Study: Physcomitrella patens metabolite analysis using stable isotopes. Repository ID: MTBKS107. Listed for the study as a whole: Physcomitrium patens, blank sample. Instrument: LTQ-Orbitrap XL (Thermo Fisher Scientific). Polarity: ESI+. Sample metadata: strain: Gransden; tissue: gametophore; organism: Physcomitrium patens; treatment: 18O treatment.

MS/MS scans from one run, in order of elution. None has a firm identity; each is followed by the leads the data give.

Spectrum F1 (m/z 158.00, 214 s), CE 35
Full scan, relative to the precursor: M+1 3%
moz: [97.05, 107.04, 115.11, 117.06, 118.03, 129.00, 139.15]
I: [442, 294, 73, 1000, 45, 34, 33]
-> Reads as inorganic or metal-containing ion. This scan alone may not settle the call.

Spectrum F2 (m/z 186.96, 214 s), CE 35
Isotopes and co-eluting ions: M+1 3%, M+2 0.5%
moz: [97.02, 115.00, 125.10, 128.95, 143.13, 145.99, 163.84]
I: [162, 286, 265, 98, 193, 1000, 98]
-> Reads as inorganic or metal-containing ion. This scan alone may not settle the call.

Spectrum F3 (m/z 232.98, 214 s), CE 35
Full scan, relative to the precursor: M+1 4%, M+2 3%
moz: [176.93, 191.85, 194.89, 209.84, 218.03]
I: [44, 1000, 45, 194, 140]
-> Reads as inorganic or metal-containing ion.

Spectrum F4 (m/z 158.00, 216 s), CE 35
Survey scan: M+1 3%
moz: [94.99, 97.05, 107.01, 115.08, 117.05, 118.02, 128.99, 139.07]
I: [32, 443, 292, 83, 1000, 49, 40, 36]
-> Reads as inorganic or metal-containing ion. This scan alone may not settle the call.

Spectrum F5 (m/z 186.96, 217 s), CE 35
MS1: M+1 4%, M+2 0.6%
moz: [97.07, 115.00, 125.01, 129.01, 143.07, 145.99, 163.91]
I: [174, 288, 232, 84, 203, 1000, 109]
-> Reads as inorganic or metal-containing ion. This scan alone may not settle the call.

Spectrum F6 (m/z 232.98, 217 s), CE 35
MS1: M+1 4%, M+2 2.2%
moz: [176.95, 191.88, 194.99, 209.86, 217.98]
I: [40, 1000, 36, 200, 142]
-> Reads as inorganic or metal-containing ion.

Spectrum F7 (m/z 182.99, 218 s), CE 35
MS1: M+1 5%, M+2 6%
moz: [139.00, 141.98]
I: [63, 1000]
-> Reads as inorganic or metal-containing ion.

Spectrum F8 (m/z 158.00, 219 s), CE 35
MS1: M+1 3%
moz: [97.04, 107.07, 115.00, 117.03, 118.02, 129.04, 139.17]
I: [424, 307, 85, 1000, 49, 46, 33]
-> Reads as inorganic or metal-containing ion. This scan alone may not settle the call.

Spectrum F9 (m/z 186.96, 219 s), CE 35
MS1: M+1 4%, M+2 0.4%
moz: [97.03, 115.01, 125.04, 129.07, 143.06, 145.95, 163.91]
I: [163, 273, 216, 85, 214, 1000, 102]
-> Reads as inorganic or metal-containing ion. This scan alone may not settle the call.

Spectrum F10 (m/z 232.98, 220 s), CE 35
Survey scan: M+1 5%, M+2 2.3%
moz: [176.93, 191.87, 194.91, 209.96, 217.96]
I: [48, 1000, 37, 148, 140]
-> Reads as inorganic or metal-containing ion. This scan alone may not settle the call.

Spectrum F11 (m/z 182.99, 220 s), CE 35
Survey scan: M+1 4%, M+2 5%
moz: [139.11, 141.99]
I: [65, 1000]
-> Reads as inorganic or metal-containing ion. This scan alone may not settle the call.

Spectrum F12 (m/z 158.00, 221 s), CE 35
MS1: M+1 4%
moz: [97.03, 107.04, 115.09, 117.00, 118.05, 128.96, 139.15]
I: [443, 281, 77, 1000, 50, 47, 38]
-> Reads as inorganic or metal-containing ion. This scan alone may not settle the call.

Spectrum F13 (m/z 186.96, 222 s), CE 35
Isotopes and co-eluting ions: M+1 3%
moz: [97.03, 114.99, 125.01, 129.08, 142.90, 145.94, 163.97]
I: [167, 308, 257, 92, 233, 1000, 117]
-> Reads as inorganic or metal-containing ion. This scan alone may not settle the call.

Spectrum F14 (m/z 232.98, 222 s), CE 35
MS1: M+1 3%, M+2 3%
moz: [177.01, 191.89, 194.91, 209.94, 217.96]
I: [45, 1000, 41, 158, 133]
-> Reads as inorganic or metal-containing ion. This scan alone may not settle the call.

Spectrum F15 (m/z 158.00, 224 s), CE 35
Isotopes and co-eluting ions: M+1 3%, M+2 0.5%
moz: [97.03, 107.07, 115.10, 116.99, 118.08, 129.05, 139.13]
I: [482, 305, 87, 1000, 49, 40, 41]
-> Reads as inorganic or metal-containing ion. This scan alone may not settle the call.

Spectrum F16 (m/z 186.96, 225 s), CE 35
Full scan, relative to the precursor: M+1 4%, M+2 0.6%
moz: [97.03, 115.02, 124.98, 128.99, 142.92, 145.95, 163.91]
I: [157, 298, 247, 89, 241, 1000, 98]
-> Reads as inorganic or metal-containing ion.
